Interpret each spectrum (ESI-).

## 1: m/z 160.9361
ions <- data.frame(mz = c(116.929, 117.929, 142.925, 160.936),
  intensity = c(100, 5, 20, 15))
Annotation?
Likely inorganic or metal-containing ion. tR 11.5 min. Collision energy 40.

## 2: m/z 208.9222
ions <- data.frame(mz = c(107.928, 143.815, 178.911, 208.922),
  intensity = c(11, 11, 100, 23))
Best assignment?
Likely inorganic or metal-containing ion. A better scan would help confirm this. The spectrum may be mixed. tR 11.5 min. Collision energy 40.

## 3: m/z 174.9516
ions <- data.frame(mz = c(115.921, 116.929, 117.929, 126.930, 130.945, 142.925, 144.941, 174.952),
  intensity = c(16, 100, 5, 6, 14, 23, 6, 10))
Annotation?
Likely inorganic or metal-containing ion. tR 11.5 min. Collision energy 40.

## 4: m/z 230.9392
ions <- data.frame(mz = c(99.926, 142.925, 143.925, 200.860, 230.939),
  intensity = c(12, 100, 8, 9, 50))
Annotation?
Likely inorganic or metal-containing ion. tR 11.5 min. Collision energy 40.

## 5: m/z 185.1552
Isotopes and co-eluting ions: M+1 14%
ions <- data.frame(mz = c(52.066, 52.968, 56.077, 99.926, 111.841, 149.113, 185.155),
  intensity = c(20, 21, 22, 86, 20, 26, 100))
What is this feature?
Best ion formula, uncertain: C11H21O2-. Much of the strong signal is not assigned to this ion. tR 11.5 min. Collision energy 40.

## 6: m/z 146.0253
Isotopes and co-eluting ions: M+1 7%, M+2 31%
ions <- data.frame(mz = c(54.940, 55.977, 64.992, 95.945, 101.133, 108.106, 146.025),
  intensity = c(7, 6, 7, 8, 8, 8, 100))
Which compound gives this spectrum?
Best ion formula, uncertain: C8H4NO2-. tR 11.6 min. Collision energy 40.

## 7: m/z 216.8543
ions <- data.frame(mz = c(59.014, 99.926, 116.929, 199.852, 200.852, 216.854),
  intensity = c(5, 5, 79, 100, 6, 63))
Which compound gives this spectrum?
Likely inorganic or metal-containing ion. tR 11.6 min. Collision energy 40.

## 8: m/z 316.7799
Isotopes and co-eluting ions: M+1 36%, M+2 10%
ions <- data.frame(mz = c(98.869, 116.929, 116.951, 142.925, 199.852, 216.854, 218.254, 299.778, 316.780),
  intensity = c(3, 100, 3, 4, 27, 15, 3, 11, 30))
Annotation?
Likely inorganic or metal-containing ion. tR 11.6 min. Collision energy 40.

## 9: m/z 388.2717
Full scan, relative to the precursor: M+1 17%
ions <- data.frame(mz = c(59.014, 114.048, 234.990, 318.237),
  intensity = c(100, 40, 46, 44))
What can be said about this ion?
Best ion formula, uncertain: C20H38NO6-. tR 11.6 min. Collision energy 40.
Assigned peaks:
114.048: C9H6-•
59.014: C2H3O2-

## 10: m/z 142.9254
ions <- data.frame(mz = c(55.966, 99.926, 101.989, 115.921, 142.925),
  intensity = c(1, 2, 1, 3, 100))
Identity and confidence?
Best ion formula, uncertain: C3BrN2-. A better scan would help confirm this. tR 11.6 min. Collision energy 40.

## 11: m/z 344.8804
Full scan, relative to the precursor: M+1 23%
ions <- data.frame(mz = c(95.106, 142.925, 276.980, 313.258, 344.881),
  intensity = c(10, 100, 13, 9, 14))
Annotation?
Likely inorganic or metal-containing ion. tR 11.6 min. Collision energy 40.

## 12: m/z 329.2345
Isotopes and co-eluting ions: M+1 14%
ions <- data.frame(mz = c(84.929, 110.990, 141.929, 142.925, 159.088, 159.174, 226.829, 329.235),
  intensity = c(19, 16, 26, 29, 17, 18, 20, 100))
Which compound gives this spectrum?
Best ion formula, uncertain: C18H33O5-. A better scan would help confirm this. Much of the strong signal is not assigned to this ion. tR 11.6 min. Collision energy 40.

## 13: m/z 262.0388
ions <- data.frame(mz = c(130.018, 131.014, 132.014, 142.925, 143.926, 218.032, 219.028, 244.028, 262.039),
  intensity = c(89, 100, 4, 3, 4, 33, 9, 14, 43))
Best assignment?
Likely metal adduct ion. tR 11.7 min. Collision energy 40.

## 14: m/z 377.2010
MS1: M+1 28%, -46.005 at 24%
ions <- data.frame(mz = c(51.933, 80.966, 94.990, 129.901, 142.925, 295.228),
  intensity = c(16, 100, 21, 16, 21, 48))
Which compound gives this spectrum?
Best ion formula, uncertain: C18H33O6S-. A better scan would help confirm this. tR 11.7 min. Collision energy 40.
Assigned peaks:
295.228: C18H31O3- (H2O3S lost)
80.966: HO3S-

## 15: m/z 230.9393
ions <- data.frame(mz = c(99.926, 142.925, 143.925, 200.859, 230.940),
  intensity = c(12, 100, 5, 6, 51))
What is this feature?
Likely inorganic or metal-containing ion. The spectrum may be mixed. tR 11.7 min. Collision energy 40.

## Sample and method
Acquired on: Thermo Q Exactive HF hybrid Orbitrap
This injection: run type: pooled QC; material: Brain cortex; chromatography: Reversed phase; Thermo Hypersil GOLD aQ (100 x 2.1mm,1.9um)
Dataset: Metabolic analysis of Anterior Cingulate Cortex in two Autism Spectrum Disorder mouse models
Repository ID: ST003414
